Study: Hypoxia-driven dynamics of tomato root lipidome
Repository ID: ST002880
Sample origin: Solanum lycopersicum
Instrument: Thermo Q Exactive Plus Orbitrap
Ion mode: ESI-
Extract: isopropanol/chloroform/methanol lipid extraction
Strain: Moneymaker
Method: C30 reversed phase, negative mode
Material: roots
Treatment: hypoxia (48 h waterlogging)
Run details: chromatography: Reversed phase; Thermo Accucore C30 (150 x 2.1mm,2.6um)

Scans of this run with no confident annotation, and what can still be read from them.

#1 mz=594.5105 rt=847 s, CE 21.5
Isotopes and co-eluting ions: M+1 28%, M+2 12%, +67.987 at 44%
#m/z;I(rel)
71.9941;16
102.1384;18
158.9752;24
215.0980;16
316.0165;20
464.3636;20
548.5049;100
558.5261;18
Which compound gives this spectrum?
Best ion formula, uncertain: C36H68NO5-.

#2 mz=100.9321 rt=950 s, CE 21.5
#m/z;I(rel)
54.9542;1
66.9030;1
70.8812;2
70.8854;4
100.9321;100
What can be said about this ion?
Reads as inorganic or metal-containing ion. (p = 0.65)

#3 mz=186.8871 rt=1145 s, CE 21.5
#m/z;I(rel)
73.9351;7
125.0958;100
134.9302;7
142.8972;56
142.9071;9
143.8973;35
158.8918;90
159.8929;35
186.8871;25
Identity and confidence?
Reads as inorganic or metal-containing ion. (p = 0.80) The spectrum may be mixed.

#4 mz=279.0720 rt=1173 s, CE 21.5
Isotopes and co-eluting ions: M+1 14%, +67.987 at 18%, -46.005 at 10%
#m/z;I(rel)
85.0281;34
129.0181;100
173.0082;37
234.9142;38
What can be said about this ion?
Best ion formula, uncertain: C10H15O9-.

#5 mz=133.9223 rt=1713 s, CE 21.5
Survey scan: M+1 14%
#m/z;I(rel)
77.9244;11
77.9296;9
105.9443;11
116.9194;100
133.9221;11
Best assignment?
Reads as inorganic or metal-containing ion. (p = 0.65)

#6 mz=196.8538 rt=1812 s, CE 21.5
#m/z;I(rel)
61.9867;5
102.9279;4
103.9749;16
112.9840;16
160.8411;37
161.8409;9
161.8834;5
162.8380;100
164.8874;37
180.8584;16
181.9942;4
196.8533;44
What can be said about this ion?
Reads as inorganic or metal-containing ion. (p = 0.65) The spectrum may be mixed.

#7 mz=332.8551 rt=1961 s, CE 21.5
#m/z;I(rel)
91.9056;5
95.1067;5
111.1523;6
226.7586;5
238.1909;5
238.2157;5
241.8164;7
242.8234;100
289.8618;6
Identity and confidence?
Reads as inorganic or metal-containing ion. (p = 0.65)

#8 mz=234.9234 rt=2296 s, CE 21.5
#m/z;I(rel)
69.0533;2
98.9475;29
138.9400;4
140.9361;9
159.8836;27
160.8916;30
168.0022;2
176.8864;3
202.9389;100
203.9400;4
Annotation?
Reads as inorganic or metal-containing ion. (p = 0.80) The spectrum may be mixed.

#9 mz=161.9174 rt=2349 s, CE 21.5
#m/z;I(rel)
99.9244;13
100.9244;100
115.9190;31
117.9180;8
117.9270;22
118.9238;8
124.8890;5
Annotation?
Reads as inorganic or metal-containing ion. (p = 0.80) The spectrum may be mixed.

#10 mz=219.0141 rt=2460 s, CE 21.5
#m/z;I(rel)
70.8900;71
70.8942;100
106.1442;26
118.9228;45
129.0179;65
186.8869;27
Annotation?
Reads as inorganic or metal-containing ion. (p = 0.65)
